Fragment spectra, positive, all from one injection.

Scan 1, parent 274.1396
peakList = [(70.0658, 50, "C4H8N+"), (72.0450, 20, "C3H6NO+"), (82.0657, 8, "C5H8N+"), (88.0400, 6, "C3H6NO2+"), (105.0663, 21, "C3H9N2O2+"), (114.0553, 100, "C5H8NO2+"), (141.0656, 12, "C6H9N2O2+"), (142.0496, 10, "C6H8NO3+"), (142.0861, 11, "C7H12NO2+"), (146.0811, 15, "C6H12NO3+"), (162.0862, 11), (200.1029, 10, "C8H14N3O3+"), (218.1137, 13, "C8H16N3O4+"), (244.0924, 10, "C9H14N3O5+")]
ID: Tentative composition C11H20N3O5+. Confidence 0.86. Retention time: 4.9 min.

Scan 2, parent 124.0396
peakList = [(80.0501, 2, "C5H6N+"), (96.0449, 9, "C5H6NO+"), (96.0811, 1), (112.0396, 33), (124.0395, 100, "C6H6NO2+ precursor")]
ID: Ion C6H6NO2+, likely [M+H]+ of C6H5NO2; structure open. Confidence 0.77. Retention time: 5.1 min.

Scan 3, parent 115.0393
peakList = [(70.0658, 10), (72.0815, 8), (87.0446, 100, "C4H7O2+"), (98.0605, 28), (115.0393, 45, "C5H7O3+ precursor")]
ID: Tentative composition C5H7O3+. Confidence 0.62. Retention time: 5.4 min.

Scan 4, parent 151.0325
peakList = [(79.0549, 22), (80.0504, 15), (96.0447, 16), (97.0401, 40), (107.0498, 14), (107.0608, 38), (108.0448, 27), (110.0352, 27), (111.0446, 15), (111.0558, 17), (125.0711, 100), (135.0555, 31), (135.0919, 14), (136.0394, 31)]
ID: Unassigned. Retention time: 5.3 min.

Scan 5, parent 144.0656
peakList = [(81.0341, 41, "C5H5O+"), (83.0497, 24, "C5H7O+"), (86.0606, 39, "C4H8NO+"), (86.0971, 43), (98.0606, 22, "C5H8NO+"), (100.0401, 21, "C4H6NO2+"), (100.0483, 36), (100.0760, 33, "C5H10NO+"), (100.1124, 28), (104.0710, 100), (109.0292, 20, "C6H5O2+"), (118.0654, 38), (118.9677, 33), (128.0707, 31)]
ID: Tentative composition C6H10NO3+. Confidence 0.86. Retention time: 4.9 min.

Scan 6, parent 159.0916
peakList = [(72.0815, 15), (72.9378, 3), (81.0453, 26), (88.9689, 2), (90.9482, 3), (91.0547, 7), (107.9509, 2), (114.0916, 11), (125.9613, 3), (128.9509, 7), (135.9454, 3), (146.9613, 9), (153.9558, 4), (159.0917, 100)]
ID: Ion C10H11N2+, likely [M+H]+ of C10H10N2; structure open. Retention time: 5.0 min.

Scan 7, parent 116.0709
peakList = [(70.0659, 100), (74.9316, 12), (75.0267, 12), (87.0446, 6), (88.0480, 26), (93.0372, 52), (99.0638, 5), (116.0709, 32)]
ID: Likely Proline, O=C(O)C1CCCN1 (C5H9NO2, [M+H]+). Retention time: 5.5 min.

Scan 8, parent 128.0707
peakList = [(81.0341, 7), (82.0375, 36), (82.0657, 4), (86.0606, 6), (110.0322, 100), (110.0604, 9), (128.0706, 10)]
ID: Tentative composition C6H10NO2+. Possibly formed in the source. Some main peaks are unassigned, so the spectrum may be mixed. Retention time: 5.1 min.

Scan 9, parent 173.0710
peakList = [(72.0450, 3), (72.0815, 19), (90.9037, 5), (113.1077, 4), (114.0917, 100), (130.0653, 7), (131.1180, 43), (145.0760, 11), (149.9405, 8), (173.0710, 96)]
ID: Tentative composition C10H9N2O+. The call may need more than this one scan. Some main peaks are unassigned, so the spectrum may be mixed. Retention time: 5.4 min.

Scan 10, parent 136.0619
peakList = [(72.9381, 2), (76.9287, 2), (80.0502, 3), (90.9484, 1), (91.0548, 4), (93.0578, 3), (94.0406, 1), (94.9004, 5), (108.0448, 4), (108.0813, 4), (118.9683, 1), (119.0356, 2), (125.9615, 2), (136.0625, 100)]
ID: Ion formula C5H6N5+; adduct and structure open. Retention time: 5.4 min.

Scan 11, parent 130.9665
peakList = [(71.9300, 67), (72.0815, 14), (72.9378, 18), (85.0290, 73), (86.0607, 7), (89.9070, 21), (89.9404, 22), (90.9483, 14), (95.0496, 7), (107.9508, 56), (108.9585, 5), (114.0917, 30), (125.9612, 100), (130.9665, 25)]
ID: Reads as inorganic or metal-containing ion. Confidence 0.80. Retention time: 5.3 min.

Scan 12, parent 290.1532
peakList = [(70.0656, 7, "C4H8N+"), (125.0710, 6, "C6H9N2O+"), (138.0551, 16, "C7H8NO2+"), (164.8558, 3), (166.0867, 3), (181.0972, 100, "C9H13N2O2+"), (221.0815, 4), (245.0951, 32, "C10H17N2O3S+")]
ID: Tentative composition C12H24N3O3S+. Confidence 0.62. Retention time: 5.3 min.

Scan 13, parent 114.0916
peakList = [(72.0815, 100, "C4H10N+"), (72.9379, 4), (73.0475, 5), (86.0606, 7, "C4H8NO+"), (90.9482, 4), (91.0579, 25), (96.0813, 3), (114.0916, 53, "C6H12NO+ precursor")]
ID: Ion C6H12NO+, likely [M+H]+ of C6H11NO; structure open. Confidence 0.76. Retention time: 5.0 min.

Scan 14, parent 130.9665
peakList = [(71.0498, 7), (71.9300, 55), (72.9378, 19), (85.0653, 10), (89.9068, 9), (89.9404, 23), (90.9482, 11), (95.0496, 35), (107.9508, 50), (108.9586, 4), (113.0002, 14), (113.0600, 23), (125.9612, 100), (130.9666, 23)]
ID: Reads as inorganic or metal-containing ion. Confidence 0.80. Retention time: 4.9 min.

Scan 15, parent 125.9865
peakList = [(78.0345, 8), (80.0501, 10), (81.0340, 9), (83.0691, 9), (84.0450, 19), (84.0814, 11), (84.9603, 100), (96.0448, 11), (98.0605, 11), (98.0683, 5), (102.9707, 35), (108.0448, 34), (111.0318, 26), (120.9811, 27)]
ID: Likely calcium adduct ion: CaC3H4NO2+. Confidence 0.65. Retention time: 5.1 min.

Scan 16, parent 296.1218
peakList = [(135.0535, 3, "C5H8N2NaO+"), (136.0619, 67), (137.0687, 16, "C5H10N2NaO+"), (150.0774, 4), (152.0321, 10, "C5H7NNaO3+"), (154.0475, 34, "C5H9NNaO3+"), (164.0916, 4, "C6H14NO4+"), (165.0643, 6, "C6H10N2NaO2+"), (183.0743, 7, "C6H12N2NaO3+"), (225.0857, 9, "C8H14N2NaO4+"), (237.0845, 41, "C9H14N2NaO4+"), (265.0795, 64, "C10H14N2NaO5+"), (278.1023, 4), (296.1225, 100, "C11H19N3NaO5+ precursor")]
ID: Ion C11H19N3NaO5+, likely [M+Na]+ of C11H19N3O5; structure open. Confidence 0.84. Retention time: 4.8 min.

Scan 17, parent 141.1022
peakList = [(70.0659, 100, "C4H8N+"), (71.0499, 25, "C4H7O+"), (81.0341, 55, "C5H5O+"), (95.0497, 60, "C6H7O+"), (95.0859, 30), (96.0813, 71, "C6H10N+"), (98.0605, 61, "C5H8NO+"), (99.0446, 36), (99.0922, 49, "C5H11N2+"), (113.0598, 30), (113.0713, 49, "C5H9N2O+"), (116.9725, 25), (123.0444, 81), (141.1025, 75, "C7H13N2O+ precursor")]
ID: Ion C7H13N2O+, likely [M+H]+ of C7H12N2O; structure open. Confidence 0.81. Retention time: 5.4 min.

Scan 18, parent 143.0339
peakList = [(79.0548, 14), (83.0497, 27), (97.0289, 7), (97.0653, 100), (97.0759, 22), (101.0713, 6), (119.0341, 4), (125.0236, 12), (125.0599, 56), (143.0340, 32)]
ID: Tentative composition C6H7O4+. Some main peaks are unassigned, so the spectrum may be mixed. Retention time: 5.1 min.

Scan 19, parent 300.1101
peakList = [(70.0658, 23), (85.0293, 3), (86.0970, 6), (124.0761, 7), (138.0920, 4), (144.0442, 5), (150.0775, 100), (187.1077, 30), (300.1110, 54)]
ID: Fragments with one fitting formula: 150.0775 C6H8N5+, 124.0761 C7H10NO+, 86.0970 C5H12N+, 70.0658 C4H8N+. Commonly read as 70.0658 (proline immonium), though other structures fit. Retention time: 5.2 min.

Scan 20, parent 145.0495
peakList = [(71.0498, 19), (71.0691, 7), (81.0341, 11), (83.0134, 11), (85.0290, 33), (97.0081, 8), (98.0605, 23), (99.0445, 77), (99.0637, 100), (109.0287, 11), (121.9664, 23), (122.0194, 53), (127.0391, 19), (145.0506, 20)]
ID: Ion formula C6H9O4+; adduct and structure open. Retention time: 4.8 min.

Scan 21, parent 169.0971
peakList = [(70.0658, 74, "C4H8N+ pyrrolinium (proline/pyrrolidine immonium)"), (72.0451, 7, "C3H6NO+"), (96.0812, 4, "C6H10N+"), (98.0605, 19, "C5H8NO+"), (141.1022, 8, "C7H13N2O+"), (151.0865, 3), (169.0972, 100, "C8H13N2O2+ precursor")]
ID: Likely Cyclo(-Ala-Pro), CC1N=C(O)C2CCCN2C1=O (C8H12N2O2, [M+H]+). Likely class: Carboxylic acids and derivatives. Confidence 0.71. Retention time: 5.3 min.
Chance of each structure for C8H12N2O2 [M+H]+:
0.71 Cyclo(-Ala-Pro), CC1N=C(O)C2CCCN2C1=O
0.29 something else

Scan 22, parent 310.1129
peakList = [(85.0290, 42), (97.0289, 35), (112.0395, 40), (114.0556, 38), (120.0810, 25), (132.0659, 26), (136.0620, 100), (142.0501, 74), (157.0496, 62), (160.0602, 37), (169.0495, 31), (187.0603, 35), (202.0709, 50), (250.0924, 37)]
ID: Precursor loses C2H4O2 to 250.0924. Fragments with one fitting formula: 142.0501 C6H8NO3+, 136.0620 C5H6N5+, 132.0659 C5H10NO3+, 120.0810 C8H10N+, 114.0556 C5H8NO2+, 112.0395 C5H6NO2+, 97.0289 C5H5O2+, 85.0290 C4H5O2+. Commonly read as 136.0620 (protonated adenine), 120.0810 (phenylalanine immonium), though other structures fit. Retention time: 4.9 min.

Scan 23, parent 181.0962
peakList = [(94.0656, 23, "C6H8N+"), (109.0290, 15, "C6H5O2+"), (110.0604, 19, "C6H8NO+"), (122.0603, 100, "C7H8NO+"), (123.0440, 16, "C7H7O2+"), (136.0758, 64, "C8H10NO+"), (151.0627, 16, "C8H9NO2+•"), (154.0863, 21, "C8H12NO2+"), (159.0069, 14), (164.0165, 15), (164.0706, 58, "C9H10NO2+"), (164.1059, 23), (164.1268, 24), (167.0438, 45)]
ID: Tentative composition C9H13N2O2+. Confidence 0.80. Retention time: 4.8 min.

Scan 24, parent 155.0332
peakList = [(70.0657, 9), (71.0499, 88, "C4H7O+"), (81.0341, 100, "C5H5O+"), (81.0704, 8), (83.0134, 10, "C4H3O2+"), (84.0814, 7), (99.0446, 52, "C5H7O2+"), (109.0288, 47, "C6H5O2+"), (109.0653, 11), (112.0397, 7), (113.0431, 13), (127.0393, 23, "C6H7O3+"), (137.0599, 11), (155.0347, 23, "C7H7O4+ precursor")]
ID: Likely patulin, O=C1C=C2C(=CCOC2O)O1 or a close isomer (C7H6O4, [M+H]+). Confidence 0.74. Retention time: 5.5 min.
Chance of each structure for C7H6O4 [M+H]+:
0.41 patulin, O=C1C=C2C(=CCOC2O)O1
0.06 neopatulin, O=C1C=C2COC(O)C=C2O1
0.53 something else

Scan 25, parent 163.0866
peakList = [(81.0339, 3, "C5H5O+"), (84.9604, 8), (85.0293, 3), (91.0547, 3, "C7H7+"), (116.9661, 8), (117.0547, 4), (120.9811, 3), (125.0708, 3, "C6H9N2O+"), (133.0763, 4, "C8H9N2+"), (135.0917, 16, "C8H11N2+"), (139.9818, 11), (145.0762, 11, "C9H9N2+"), (148.0631, 4, "C8H8N2O+•"), (163.0865, 100, "C9H11N2O+ precursor")]
ID: Ion C9H11N2O+, likely [M+H]+ of C9H10N2O; structure open. Confidence 0.83. Retention time: 5.1 min.

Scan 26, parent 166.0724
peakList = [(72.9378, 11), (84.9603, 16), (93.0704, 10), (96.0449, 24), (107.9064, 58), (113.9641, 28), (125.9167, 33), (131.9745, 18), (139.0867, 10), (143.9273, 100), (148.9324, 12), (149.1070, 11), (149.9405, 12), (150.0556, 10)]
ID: Tentative composition C6H8N5O+. The call may need more than this one scan. Some main peaks are unassigned, so the spectrum may be mixed. Retention time: 5.4 min.

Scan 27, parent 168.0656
peakList = [(70.0658, 29, "C4H8N+"), (71.0498, 47, "C4H7O+"), (84.0449, 50, "C4H6NO+"), (96.0812, 26, "C6H10N+"), (110.0606, 36, "C6H8NO+"), (112.0396, 32, "C5H6NO2+"), (124.0397, 37, "C6H6NO2+"), (124.0760, 63, "C7H10NO+"), (128.0454, 35), (128.0707, 52), (142.0500, 49, "C6H8NO3+"), (142.0865, 27), (146.9821, 29), (152.0707, 100)]
ID: Ion formula C8H10NO3+; adduct and structure open. Confidence 0.99. Retention time: 4.9 min.

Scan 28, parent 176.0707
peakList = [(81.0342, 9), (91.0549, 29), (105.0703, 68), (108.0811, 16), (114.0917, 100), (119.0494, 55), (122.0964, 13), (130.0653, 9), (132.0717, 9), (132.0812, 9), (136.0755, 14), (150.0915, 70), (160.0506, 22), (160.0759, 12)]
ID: Tentative composition C10H10NO2+. Retention time: 5.5 min.

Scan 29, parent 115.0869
peakList = [(70.0658, 25, "C4H8N+"), (72.0814, 28, "C4H10N+"), (87.0446, 95), (88.9686, 3), (97.0289, 6), (97.0653, 3), (98.0605, 100, "C5H8NO+"), (115.0869, 94, "C5H11N2O+ precursor")]
ID: Ion C5H11N2O+, likely [M+H]+ of C5H10N2O; structure open. Confidence 0.89. Retention time: 5.4 min.
Chance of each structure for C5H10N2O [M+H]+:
0.16 1,3-diazepan-2-one, O=C1NCCCCN1
0.08 pyrrolidine-1-carboxamide, NC(=O)N1CCCC1
0.76 something else

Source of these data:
MS platform: Q Exactive
Run type: medium control
Medium: modified maltose-yeast extract-malt extract agar
Data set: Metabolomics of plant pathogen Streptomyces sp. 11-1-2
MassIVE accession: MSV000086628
